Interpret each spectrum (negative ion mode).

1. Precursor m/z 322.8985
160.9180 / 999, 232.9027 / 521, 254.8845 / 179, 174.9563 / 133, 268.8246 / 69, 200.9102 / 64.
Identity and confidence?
Reads as inorganic or metal-containing ion. Energy setting: 20.

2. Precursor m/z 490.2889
444.2825 / 999 C20H38N5O6- loss of CH2O2, 445.2862 / 177.
Identity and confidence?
Tentative composition C21H40N5O8-. Energy setting: 20.

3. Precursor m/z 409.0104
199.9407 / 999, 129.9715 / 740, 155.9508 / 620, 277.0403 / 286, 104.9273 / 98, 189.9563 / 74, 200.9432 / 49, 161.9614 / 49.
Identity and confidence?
Reads as inorganic or metal-containing ion. Energy setting: 25.

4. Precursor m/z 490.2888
444.2826 / 999 C20H38N5O6- loss of CH2O2, 445.2864 / 183, 383.2302 / 41 C18H31N4O5-.
Which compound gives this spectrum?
Tentative composition C21H40N5O8-. Energy setting: 25.

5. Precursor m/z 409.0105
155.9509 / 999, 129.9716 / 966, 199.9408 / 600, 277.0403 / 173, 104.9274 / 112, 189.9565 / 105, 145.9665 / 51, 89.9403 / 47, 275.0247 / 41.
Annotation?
Reads as inorganic or metal-containing ion. Energy setting: 30.

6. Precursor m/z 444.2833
444.2826 / 999 C20H38N5O6- (precursor), 383.2301 / 307 C18H31N4O5- loss of C2H7NO, 273.1934 / 270 C12H25N4O3-, 299.1726 / 244 C13H23N4O4-, 426.2721 / 108 C20H36N5O5- loss of H2O, 424.2555 / 91, 86.0248 / 61 C3H4NO2-, 384.2333 / 46, 170.0820 / 44 C8H12NO3-, 212.1405 / 43 C10H18N3O2-.
Annotation?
Tentative composition C20H38N5O6-. This ion alone may not settle the call. Energy setting: 30.

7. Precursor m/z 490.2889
444.2826 / 999 C20H38N5O6- loss of CH2O2, 445.2862 / 177, 383.2301 / 122 C18H31N4O5-, 273.1935 / 75 C12H25N4O3-, 299.1730 / 64, 426.2717 / 55 C20H36N5O5- loss of CH2O2 + H2O.
Which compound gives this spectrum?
Tentative composition C21H40N5O8-. Energy setting: 30.

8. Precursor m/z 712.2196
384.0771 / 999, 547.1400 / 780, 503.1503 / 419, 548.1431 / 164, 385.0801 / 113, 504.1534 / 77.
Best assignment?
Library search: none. Tentative formulas, best first: C30H38N3O17- 0.16. Energy setting: 10.

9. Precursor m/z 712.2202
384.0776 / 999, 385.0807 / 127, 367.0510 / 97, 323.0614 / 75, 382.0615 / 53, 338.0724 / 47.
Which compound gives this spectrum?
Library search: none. Tentative formulas, best first: C30H38N3O17- 0.67. If right, neutral C30H39N3O17, [M-H]-. Energy setting: 30.

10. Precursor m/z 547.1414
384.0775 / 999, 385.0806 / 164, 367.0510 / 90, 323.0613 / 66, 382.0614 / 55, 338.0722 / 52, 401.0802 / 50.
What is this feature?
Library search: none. Tentative formulas, best first: C21H27N2O15- 0.67. If right, neutral C21H28N2O15, [M-H]-. If C21H27N2O15-: peaks explained: 384.0775 C12H18NO13-, 382.0614 C12H16NO13-, 367.0510 C12H15O13-, 338.0722 C11H16NO11-, 323.0613 C11H15O11-. Energy setting: 25.

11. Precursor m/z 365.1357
245.0930 / 999 C13H13N2O3-, 217.0981 / 222 C12H13N2O2-, 183.0926 / 137 C12H11N2-, 201.1032 / 129 C12H13N2O-, 246.0966 / 106, 130.0661 / 91 C9H8N-, 227.0825 / 85 C13H11N2O2-, 158.0610 / 84 C10H8NO-, 102.0196 / 73 C3H4NO3-, 199.0876 / 57 C12H11N2O-.
Best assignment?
Tentatively Tryptophan 2-C-mannoside, NC(Cc1c(C2OC(CO)C(O)C(O)C2O)[nH]c2ccccc12)C(=O)O or a related isomer (C17H22N2O7, [M-H]-). Energy setting: 30.
Candidates for C17H22N2O7 [M-H]-, with the chance of each: Tryptophan 2-C-mannoside, NC(Cc1c(C2OC(CO)C(O)C(O)C2O)[nH]c2ccccc12)C(=O)O: 39%; O=C(O)C1Cc2c([nH]c3ccccc23)C(C(O)C(O)C(O)C(O)CO)N1: 13%; not listed: 48%

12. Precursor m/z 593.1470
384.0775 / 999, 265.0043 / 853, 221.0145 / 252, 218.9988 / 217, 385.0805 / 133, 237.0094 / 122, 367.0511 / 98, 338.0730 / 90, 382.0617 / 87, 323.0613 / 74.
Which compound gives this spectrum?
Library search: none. Tentative formulas, best first: C22H29N2O17- 0.61. If right, neutral C22H30N2O17, [M-H]-. If C22H29N2O17-: assigned ions: 384.0775 C12H18NO13-, 382.0617 C12H16NO13-, 367.0511 C12H15O13-, 338.0730 C11H16NO11-, 323.0613 C11H15O11-, 265.0043 C4H9O13-, 237.0094 C3H9O12-, 221.0145 C3H9O11-, 218.9988 C3H7O11-. Energy setting: 30.

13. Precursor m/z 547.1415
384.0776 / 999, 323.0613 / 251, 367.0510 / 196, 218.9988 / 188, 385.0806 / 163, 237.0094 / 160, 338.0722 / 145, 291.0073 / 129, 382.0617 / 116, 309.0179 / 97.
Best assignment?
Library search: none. Tentative formulas, best first: C21H27N2O15- 0.66. If right, neutral C21H28N2O15, [M-H]-. If C21H27N2O15-: assigned ions: 384.0776 C12H18NO13-, 382.0617 C12H16NO13-, 367.0510 C12H15O13-, 338.0722 C11H16NO11-, 323.0613 C11H15O11-, 237.0094 C3H9O12-, 218.9988 C3H7O11-. Energy setting: 30.

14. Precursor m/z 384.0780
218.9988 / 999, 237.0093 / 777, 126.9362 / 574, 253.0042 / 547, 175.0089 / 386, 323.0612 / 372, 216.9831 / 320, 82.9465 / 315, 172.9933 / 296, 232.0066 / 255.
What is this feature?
Likely iron adduct ion: FeC18H20N2O4-. Energy setting: 25.

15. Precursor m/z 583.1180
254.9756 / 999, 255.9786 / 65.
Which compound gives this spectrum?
Reads as inorganic or metal-containing ion. Energy setting: 20.

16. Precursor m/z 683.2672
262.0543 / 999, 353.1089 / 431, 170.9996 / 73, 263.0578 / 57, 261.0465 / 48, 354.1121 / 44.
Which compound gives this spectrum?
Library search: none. Tentative formulas, best first: C32H47N2O10S2- 0.18. Energy setting: 50.

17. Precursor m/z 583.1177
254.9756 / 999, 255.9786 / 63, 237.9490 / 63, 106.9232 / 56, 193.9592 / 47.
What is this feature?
Reads as inorganic or metal-containing ion. Energy setting: 30.

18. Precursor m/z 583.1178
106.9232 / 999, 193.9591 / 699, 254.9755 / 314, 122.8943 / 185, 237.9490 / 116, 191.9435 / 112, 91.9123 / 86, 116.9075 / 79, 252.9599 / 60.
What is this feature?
Reads as inorganic or metal-containing ion. Energy setting: 50.

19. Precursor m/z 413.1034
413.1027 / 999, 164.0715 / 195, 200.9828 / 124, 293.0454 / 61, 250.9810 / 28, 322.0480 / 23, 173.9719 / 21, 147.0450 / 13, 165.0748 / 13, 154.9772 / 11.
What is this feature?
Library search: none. Formula: undetermined. Energy setting: 25.

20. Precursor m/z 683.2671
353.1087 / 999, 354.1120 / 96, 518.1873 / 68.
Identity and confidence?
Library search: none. Tentative formulas, best first: C31H43N2O15- 0.57. If right, neutral C31H44N2O15, [M-H]-. Energy setting: 20.

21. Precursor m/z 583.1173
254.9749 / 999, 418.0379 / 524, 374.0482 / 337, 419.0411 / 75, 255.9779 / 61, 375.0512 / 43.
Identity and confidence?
Reads as inorganic or metal-containing ion. A better scan would help confirm this. Energy setting: 10.

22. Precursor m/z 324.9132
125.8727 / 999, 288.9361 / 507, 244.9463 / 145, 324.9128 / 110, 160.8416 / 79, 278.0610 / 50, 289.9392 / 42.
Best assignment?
Reads as inorganic or metal-containing ion. Energy setting: 10.

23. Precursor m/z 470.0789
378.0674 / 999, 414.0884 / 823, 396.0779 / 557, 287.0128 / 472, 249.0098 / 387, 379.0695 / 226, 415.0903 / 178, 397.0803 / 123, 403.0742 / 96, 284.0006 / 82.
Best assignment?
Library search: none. Tentative formulas, best first: C19H21ClN3O7S- 0.19. Mass differences fit C2H2O3 to 396.0779. Energy setting: 30.

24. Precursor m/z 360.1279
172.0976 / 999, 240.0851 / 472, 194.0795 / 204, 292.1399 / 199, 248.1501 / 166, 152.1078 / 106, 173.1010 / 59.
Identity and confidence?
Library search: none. Formula: undetermined. Low-mass fragments fit 172.0976 C8H14NO3-, 152.1078 C9H14NO-. Energy setting: 20.

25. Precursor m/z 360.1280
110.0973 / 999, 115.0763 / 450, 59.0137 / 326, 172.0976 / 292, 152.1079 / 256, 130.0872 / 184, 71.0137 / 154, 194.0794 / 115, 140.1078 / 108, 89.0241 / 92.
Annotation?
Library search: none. Tentative formulas, best first: C19H22NO4S- 0.34. Low-mass fragments fit 172.0976 C8H14NO3-, 152.1079 C9H14NO-, 140.1078 C8H14NO-, 130.0872 C6H12NO2-, 115.0763 C6H11O2-, 110.0973 C7H12N-, 89.0241 C3H5O3-, 71.0137 C3H3O2-, 59.0137 C2H3O2-. Energy setting: 50.

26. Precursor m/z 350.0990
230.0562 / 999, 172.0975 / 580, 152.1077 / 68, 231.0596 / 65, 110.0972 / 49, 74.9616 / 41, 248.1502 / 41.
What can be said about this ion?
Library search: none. Tentative formulas, best first: C15H16N3O7- 0.85. If right, neutral C15H17N3O7, [M-H]-. If C15H16N3O7-: fragments: 230.0562 C11H8N3O3-, 110.0972 C7H12N-. Energy setting: 25.

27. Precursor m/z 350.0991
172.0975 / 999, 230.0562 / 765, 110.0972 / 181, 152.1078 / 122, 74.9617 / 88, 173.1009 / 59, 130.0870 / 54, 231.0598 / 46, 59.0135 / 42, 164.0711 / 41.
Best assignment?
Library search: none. Tentative formulas, best first: C15H16N3O7- 0.71. If right, neutral C15H17N3O7, [M-H]-. If C15H16N3O7-: main product ions: 230.0562 C11H8N3O3-, 164.0711 C9H10NO2-, 110.0972 C7H12N-, 59.0135 C2H3O2-. Energy setting: 30.

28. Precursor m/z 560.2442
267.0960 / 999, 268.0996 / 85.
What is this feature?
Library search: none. Tentative formulas, best first: C28H38N3O7S- 0.28. Energy setting: 30.

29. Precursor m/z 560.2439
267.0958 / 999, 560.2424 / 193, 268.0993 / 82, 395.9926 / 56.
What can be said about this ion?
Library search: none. Tentative formulas, best first: C28H38N3O7S- 0.22. Energy setting: 10.

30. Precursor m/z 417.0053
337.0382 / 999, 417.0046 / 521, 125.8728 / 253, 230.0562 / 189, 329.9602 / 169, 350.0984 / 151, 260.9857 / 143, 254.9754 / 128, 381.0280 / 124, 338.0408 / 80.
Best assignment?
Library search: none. Formula: undetermined. Mass differences fit HCl to 381.0280, HPO3 to 337.0382. Energy setting: 20.

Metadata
Organism listed for the study: Homo sapiens
Title: Recurrent unidentified spectra of human plasma (consensus spectra)
